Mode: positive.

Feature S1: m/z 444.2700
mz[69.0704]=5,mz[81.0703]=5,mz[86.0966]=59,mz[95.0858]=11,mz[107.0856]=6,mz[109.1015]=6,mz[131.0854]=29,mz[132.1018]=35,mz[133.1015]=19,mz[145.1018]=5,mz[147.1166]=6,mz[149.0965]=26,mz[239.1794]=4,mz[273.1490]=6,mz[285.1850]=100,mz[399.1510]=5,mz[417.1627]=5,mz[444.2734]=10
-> Ranked ion formulas (unconfirmed): C21H38N3O7+, score 0.79. The first would be C21H37N3O7 as [M+H]+. By mass alone: 132.1018 C6H14NO2+, 131.0854 C10H11+, 86.0966 C5H12N+. Elutes at 5.4 min.

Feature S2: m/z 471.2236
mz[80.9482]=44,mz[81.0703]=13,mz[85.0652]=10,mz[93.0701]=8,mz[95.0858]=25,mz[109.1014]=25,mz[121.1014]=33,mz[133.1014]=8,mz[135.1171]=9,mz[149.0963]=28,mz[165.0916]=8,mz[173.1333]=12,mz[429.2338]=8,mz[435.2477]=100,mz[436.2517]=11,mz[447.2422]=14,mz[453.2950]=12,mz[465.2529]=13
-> Losses from the precursor: HCl to 435.2477. By mass alone: 149.0963 C10H13O+, 121.1014 C9H13+, 95.0858 C7H11+. Elutes at 5.4 min.

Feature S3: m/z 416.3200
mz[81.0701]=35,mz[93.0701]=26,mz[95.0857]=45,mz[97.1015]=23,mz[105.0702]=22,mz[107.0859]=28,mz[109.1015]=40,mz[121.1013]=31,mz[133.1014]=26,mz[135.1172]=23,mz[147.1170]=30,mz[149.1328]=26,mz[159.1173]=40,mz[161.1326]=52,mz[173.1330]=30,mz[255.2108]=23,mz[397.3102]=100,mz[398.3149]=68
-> By mass alone: 161.1326 C12H17+, 109.1015 C8H13+, 95.0857 C7H11+. Elutes at 5.4 min.

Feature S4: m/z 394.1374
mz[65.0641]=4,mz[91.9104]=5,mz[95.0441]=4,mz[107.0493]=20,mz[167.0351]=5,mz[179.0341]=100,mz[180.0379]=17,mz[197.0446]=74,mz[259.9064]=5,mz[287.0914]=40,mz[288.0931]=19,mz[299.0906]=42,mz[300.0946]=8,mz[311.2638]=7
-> Ranked ion formulas (unconfirmed): C19H21N3NaO5+, score 0.09. By mass alone: 107.0493 C7H7O+. Elutes at 5.5 min.

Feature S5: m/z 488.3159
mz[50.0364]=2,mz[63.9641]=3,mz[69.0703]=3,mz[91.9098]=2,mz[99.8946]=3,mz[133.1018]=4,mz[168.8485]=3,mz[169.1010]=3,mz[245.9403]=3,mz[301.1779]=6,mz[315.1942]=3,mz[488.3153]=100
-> [M+Na]+ of C27H47NO3S; a weak lead is CSCCNC(=O)CCC(C)C1CCC2C3CCC4CC(O)CCC4(C)C3CC(O)C12C or something close to it. Likely class: Steroids and steroid derivatives. This ion alone may not settle the call. Elutes at 5.5 min.

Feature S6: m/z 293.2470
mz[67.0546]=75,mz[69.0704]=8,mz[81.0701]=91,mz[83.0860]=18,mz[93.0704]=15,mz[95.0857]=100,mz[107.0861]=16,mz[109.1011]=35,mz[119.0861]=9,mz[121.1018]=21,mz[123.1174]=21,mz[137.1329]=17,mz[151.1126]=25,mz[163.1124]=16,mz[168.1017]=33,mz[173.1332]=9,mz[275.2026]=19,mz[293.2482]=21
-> Tentatively the lipid FA 18:3 methyl ester (C19H32O2, [M+H]+). Elutes at 5.5 min.

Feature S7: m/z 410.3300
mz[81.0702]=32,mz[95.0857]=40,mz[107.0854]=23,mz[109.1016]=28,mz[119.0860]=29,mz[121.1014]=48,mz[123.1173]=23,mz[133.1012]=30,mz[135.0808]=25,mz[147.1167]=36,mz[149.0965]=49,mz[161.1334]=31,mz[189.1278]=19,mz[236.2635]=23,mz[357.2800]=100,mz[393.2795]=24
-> By mass alone: 149.0965 C10H13O+, 121.1014 C9H13+, 95.0857 C7H11+. Elutes at 5.5 min.

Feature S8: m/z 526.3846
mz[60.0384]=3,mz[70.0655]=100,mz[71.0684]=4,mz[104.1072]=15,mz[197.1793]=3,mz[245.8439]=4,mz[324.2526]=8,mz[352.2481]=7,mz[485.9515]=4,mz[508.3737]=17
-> Ranked ion formulas (unconfirmed): C28H52N3O6+, score 0.83. The first would be C28H51N3O6 as [M+H]+. Losses from the precursor: H2O to 508.3737. By mass alone: 104.1072 C5H14NO+, 70.0655 C4H8N+. Elutes at 5.5 min.

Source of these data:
Organism: Rattus norvegicus
Acquired on: Q Exactive
Preparation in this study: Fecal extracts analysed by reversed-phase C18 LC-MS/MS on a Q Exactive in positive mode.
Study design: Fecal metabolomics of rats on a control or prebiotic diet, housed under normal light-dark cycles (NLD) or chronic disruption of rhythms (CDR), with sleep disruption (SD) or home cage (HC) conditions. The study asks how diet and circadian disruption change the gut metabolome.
Material: feces
Treatment: control diet
Setting: chronic disruption of rhythms
Study: ONR Primary - Rat - fecal
Repository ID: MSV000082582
